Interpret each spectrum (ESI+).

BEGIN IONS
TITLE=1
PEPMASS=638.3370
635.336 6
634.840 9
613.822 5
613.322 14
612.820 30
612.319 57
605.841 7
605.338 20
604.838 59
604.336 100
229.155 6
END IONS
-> Best ion formula, uncertain: C38H42F2N5O2+. Another ion of the same compound would help confirm this. Some main peaks are unassigned, so the spectrum may be mixed. It comes off at 4.1 min.

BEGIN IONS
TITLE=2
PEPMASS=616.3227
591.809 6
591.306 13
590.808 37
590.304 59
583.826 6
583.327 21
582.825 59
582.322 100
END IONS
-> Best ion formula, uncertain: C33H44N4NaO6+. The selected precursor is its M+1 isotope peak. It comes off at 4.1 min.

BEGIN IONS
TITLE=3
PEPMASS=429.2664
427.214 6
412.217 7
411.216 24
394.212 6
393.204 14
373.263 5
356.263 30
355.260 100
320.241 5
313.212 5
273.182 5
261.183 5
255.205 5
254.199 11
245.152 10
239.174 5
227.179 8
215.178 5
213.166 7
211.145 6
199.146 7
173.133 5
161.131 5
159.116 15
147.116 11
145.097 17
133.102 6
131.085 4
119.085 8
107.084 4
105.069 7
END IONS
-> Best ion formula, uncertain: C24H38NaO5+. A better scan would help confirm this. Estimated probability 0.75. It comes off at 5.2 min.
Peak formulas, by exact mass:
m/z 105.069 C8H9+
m/z 119.085 C9H11+
m/z 131.085 C10H11+
m/z 147.116 C11H15+
m/z 159.116 C12H15+
m/z 161.131 C12H17+
m/z 173.133 C13H17+
m/z 227.179 C17H23+
m/z 355.260 C22H36NaO2+

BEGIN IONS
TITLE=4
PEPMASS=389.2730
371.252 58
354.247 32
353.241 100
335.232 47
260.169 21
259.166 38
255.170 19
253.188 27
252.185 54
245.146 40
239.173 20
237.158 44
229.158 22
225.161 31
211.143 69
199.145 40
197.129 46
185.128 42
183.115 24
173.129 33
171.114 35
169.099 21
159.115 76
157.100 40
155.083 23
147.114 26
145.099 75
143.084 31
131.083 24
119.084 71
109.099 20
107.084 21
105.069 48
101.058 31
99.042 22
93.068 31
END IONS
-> The ion is C24H37O4+. Likely class: Steroids and steroid derivatives. A better scan would help confirm this. Estimated probability 0.98. It comes off at 5.2 min.
Peak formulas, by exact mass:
m/z 93.068 C7H9+
m/z 99.042 C5H7O2+
m/z 101.058 C5H9O2+
m/z 105.069 C8H9+
m/z 107.084 C8H11+
m/z 109.099 C8H13+
m/z 119.084 C9H11+
m/z 131.083 C10H11+
m/z 143.084 C11H11+
m/z 145.099 C11H13+
m/z 147.114 C11H15+
m/z 157.100 C12H13+
m/z 159.115 C12H15+
m/z 169.099 C13H13+
m/z 171.114 C13H15+
m/z 183.115 C14H15+
m/z 199.145 C15H19+
m/z 225.161 C17H21+
m/z 229.158 C16H21O+
m/z 259.166 C17H23O2+
m/z 335.232 C24H31O+
m/z 371.252 C24H35O3+

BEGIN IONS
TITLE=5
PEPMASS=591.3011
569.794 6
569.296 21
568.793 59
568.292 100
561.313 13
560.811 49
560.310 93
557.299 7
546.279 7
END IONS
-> Best ion formula, uncertain: C33H41N4O6+. The selected precursor is its M+2 isotope peak. It comes off at 4.0 min.

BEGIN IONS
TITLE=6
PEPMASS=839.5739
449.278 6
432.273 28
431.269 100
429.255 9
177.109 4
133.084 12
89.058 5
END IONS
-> The ion is C48H80NaO10+. A better scan would help confirm this. Estimated probability 0.90. It comes off at 5.2 min.
Candidates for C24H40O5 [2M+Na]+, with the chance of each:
0.30 cholic acid, CC(CCC(=O)O)C1CCC2C3C(O)CC4CC(O)CCC4(C)C3CC(O)C12C
0.05 Muricholic acid, CC(CCC(=O)O)C1CCC2C3C(O)C(O)C4CC(O)CCC4(C)C3CCC12C
0.65 not listed

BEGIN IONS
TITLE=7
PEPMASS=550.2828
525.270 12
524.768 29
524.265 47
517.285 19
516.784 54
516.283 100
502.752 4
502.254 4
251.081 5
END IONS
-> Best ion formula, uncertain: C27H45NNaO7S+. Another ion of the same compound would help confirm this. Some main peaks are unassigned, so the spectrum may be mixed. It comes off at 3.9 min.

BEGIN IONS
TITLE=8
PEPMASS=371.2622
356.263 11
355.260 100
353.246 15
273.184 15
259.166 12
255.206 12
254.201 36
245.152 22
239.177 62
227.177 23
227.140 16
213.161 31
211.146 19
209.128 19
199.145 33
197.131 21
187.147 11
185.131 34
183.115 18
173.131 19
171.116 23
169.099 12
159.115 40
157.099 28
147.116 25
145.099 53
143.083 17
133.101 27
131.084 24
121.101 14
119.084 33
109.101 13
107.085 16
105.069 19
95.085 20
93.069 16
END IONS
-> Likely formula C24H38O5 ([M+H-2H2O]+, ion C24H35O3+). Likely class: Steroids and steroid derivatives. Estimated probability 0.90. It comes off at 5.2 min.
Peak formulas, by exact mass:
m/z 93.069 C7H9+
m/z 95.085 C7H11+
m/z 105.069 C8H9+
m/z 107.085 C8H11+
m/z 109.101 C8H13+
m/z 119.084 C9H11+
m/z 121.101 C9H13+
m/z 131.084 C10H11+
m/z 143.083 C11H11+
m/z 145.099 C11H13+
m/z 147.116 C11H15+
m/z 157.099 C12H13+
m/z 159.115 C12H15+
m/z 169.099 C13H13+
m/z 171.116 C13H15+
m/z 173.131 C13H17+
m/z 183.115 C14H15+
m/z 185.131 C14H17+
m/z 187.147 C14H19+
m/z 197.131 C15H17+
m/z 199.145 C15H19+
m/z 211.146 C16H19+
m/z 213.161 C16H21+
m/z 227.140 C16H19O+
m/z 227.177 C17H23+
m/z 239.177 C18H23+
m/z 245.152 C16H21O2+
m/z 259.166 C17H23O2+
m/z 273.184 C18H25O2+
m/z 353.246 C24H33O2+

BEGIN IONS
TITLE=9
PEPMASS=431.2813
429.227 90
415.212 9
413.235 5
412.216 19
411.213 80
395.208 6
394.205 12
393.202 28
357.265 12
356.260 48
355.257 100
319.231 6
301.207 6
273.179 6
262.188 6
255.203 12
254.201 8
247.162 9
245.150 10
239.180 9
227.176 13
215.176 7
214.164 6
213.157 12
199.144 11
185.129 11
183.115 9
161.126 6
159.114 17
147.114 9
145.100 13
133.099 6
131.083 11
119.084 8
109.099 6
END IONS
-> Best ion formula, uncertain: C24H40NaO5+. A better scan would help confirm this. It comes off at 5.2 min.

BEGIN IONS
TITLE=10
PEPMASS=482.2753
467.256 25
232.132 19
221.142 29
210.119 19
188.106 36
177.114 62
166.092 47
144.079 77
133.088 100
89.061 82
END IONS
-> Likely formula C23H41NO8 ([M+Na]+, ion C23H41NNaO8+). Likely class: Carboxylic acids and derivatives. Another ion of the same compound would help confirm this. Estimated probability 0.85. It comes off at 4.2 min.
Peak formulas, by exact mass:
m/z 89.061 C4H9O2+

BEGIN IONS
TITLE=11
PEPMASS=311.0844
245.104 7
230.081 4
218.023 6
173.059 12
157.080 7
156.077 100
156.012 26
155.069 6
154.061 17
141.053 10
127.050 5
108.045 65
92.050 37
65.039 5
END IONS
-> [M+H]+ of C12H14N4O4S, probably Sulfadimethoxine, COc1cc(NS(=O)(=O)c2ccc(N)cc2)nc(OC)n1. Likely class: Benzene and substituted derivatives. A better scan would help confirm this. Estimated probability 0.70. It comes off at 3.9 min.
Peak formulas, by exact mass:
m/z 65.039 C5H5+
m/z 92.050 C6H6N+ from *c1ccc(N)cc1
m/z 108.045 C6H6NO+
m/z 127.050 C5H7N2O2+
m/z 141.053 C7H9O3+
m/z 154.061 C6H8N3O2+ from *Nc1cc(OC)nc(OC)n1
m/z 155.069 C8H11O3+
m/z 156.012 C6H6NO2S+ from *S(=O)(=O)c1ccc(N)cc1
m/z 156.077 C6H10N3O2+ from *Nc1cc(OC)nc(OC)n1
m/z 218.023 C6H8N3O4S+ from *S(=O)(=O)Nc1cc(OC)nc(OC)n1
m/z 245.104 C12H13N4O2+
Candidates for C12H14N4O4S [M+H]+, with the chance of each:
0.70 Sulfadimethoxine, COc1cc(NS(=O)(=O)c2ccc(N)cc2)nc(OC)n1
0.07 Sulfadoxine, COc1ncnc(NS(=O)(=O)c2ccc(N)cc2)c1OC
0.05 sulphamoprine, COc1cc(OC)nc(NS(=O)(=O)c2ccc(N)cc2)n1
0.18 not listed

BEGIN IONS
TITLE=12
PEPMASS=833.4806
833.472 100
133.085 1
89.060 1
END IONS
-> Tentatively OCCOCCOCCOCCOCCOCCOCCOCCOCCOCCOCCOCCOCCOCCOCCOCCOCCOCCO (C36H74O19, [M+Na]+). Likely class: Organooxygen compounds. Another ion of the same compound would help confirm this. Estimated probability 0.56. It comes off at 3.7 min.
Peak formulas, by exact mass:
m/z 89.060 C4H9O2+
m/z 833.472 precursor

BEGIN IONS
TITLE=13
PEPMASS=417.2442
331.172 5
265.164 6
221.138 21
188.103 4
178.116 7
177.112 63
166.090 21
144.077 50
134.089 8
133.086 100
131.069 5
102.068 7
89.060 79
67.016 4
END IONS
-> Reads as magnesium adduct ion (MgC13H37N4O9+). Estimated probability 0.59. It comes off at 3.7 min.

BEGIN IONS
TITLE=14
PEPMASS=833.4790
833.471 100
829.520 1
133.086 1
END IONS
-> Tentatively OCCOCCOCCOCCOCCOCCOCCOCCOCCOCCOCCOCCOCCOCCOCCOCCOCCOCCO (C36H74O19, [M+Na]+). Likely class: Organooxygen compounds. Another ion of the same compound would help confirm this. Estimated probability 0.60. It comes off at 3.7 min.

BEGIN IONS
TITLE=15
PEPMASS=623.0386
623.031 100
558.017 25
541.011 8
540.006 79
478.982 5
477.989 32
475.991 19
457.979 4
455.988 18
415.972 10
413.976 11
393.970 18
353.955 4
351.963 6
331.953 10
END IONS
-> Reads as inorganic or metal-containing ion. A better scan would help confirm this. Estimated probability 0.76. It comes off at 3.8 min.

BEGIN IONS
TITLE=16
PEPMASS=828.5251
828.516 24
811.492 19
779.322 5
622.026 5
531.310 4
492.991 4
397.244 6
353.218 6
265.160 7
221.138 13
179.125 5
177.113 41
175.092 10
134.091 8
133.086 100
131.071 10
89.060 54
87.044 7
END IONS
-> Tentatively OCCOCCOCCOCCOCCOCCOCCOCCOCCOCCOCCOCCOCCOCCOCCOCCOCCOCCO (C36H74O19, [M+NH4]+). Likely class: Organooxygen compounds. Estimated probability 0.63. It comes off at 3.8 min.
Peak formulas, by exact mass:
m/z 87.044 C4H7O2+
m/z 89.060 C4H9O2+
m/z 131.071 C6H11O3+
m/z 179.125 C8H19O4+
m/z 265.160 C19H21O+
m/z 811.492 C36H75O19+
m/z 828.516 precursor
Candidates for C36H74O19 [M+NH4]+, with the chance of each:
0.63 OCCOCCOCCOCCOCCOCCOCCOCCOCCOCCOCCOCCOCCOCCOCCOCCOCCOCCO
0.37 not listed

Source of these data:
Sample origin: Homo sapiens
MS platform: maXis
Preparation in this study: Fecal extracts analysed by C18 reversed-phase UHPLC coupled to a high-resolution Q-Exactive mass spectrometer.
Clinical group: Crohn's disease
Material: feces
Dataset: IBD Severity Part 2 Human Samples
